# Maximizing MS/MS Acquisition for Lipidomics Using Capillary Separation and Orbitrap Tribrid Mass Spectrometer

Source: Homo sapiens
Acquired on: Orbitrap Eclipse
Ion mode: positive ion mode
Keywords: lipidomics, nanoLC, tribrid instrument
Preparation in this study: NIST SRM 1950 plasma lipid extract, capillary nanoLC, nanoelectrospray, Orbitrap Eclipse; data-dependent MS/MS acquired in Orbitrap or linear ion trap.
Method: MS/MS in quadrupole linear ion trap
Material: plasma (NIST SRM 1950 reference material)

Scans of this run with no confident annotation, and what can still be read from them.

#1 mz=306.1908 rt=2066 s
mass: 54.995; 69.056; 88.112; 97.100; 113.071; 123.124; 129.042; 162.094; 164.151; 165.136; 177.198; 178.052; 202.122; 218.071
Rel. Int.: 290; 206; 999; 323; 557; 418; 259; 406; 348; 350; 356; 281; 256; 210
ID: No confident formula. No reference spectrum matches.

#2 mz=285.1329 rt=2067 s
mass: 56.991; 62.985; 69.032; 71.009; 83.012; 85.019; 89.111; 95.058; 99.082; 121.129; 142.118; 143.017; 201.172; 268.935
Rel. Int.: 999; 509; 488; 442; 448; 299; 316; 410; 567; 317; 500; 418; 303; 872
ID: No confident formula. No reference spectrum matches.

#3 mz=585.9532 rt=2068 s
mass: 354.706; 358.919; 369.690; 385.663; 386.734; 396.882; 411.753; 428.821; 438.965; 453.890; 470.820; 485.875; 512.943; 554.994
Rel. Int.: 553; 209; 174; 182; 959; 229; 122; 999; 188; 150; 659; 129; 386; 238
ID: Likely inorganic or metal-containing ion. Estimated probability 0.65.

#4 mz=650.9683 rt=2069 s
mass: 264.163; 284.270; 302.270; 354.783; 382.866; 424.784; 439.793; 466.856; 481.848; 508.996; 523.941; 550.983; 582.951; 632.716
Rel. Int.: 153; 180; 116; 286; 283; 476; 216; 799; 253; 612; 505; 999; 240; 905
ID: Likely inorganic or metal-containing ion. Estimated probability 0.65.

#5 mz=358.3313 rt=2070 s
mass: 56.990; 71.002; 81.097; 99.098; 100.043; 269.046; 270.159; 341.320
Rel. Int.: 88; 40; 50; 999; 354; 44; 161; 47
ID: Tentative composition C21H44NO3+. Much of the strong signal is not assigned to this ion.

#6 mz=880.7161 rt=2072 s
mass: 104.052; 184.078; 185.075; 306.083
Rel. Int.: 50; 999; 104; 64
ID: Tentative composition C52H99NO7P+. Much of the strong signal is not assigned to this ion.

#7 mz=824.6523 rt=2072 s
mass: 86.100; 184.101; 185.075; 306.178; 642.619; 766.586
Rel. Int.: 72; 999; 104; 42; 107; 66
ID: A weak lead: PC 40:2, C48H92NO8P, [M+H-H2O]+. Estimated probability 0.68.

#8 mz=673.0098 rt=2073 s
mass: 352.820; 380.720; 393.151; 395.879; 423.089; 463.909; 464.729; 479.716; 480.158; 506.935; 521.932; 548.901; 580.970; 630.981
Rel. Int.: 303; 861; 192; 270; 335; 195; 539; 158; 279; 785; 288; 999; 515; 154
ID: Likely inorganic or metal-containing ion. Estimated probability 0.65.

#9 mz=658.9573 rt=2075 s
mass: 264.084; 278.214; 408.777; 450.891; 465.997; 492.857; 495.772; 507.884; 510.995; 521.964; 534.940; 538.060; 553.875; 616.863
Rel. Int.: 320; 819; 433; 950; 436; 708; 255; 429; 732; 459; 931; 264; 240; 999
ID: Likely inorganic or metal-containing ion. Estimated probability 0.65.

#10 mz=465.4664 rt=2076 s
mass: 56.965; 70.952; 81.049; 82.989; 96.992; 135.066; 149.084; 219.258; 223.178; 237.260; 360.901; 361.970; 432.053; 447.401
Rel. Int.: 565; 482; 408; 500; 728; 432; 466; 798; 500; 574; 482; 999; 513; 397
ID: No confident formula. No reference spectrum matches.

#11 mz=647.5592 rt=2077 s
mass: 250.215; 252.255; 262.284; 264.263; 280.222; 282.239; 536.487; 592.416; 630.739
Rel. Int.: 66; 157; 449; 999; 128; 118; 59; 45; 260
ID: Tentative composition C39H76NaO5+. This ion alone may not settle the call. Much of the strong signal is not assigned to this ion.

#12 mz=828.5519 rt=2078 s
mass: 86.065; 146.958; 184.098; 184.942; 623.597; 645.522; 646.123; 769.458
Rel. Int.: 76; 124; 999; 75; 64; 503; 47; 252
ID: A weak lead: PC 38:6, C46H80NO8P, [M+Na]+. This ion alone may not settle the call. Estimated probability 0.65.

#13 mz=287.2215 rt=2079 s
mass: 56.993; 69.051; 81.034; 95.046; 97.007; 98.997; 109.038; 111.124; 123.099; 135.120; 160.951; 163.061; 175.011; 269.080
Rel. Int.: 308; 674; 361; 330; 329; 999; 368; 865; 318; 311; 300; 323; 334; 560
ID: Tentative composition C16H31O4+. Much of the strong signal is not assigned to this ion.

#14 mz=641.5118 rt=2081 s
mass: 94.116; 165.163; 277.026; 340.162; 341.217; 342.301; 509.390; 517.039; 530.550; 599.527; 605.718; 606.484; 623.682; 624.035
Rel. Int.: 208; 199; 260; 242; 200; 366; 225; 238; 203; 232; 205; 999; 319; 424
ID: Tentative composition C39H70NaO5+. This ion alone may not settle the call.

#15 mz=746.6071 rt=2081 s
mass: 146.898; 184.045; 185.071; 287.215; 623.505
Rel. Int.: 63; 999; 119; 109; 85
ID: Tentative composition C42H85NO7P+.
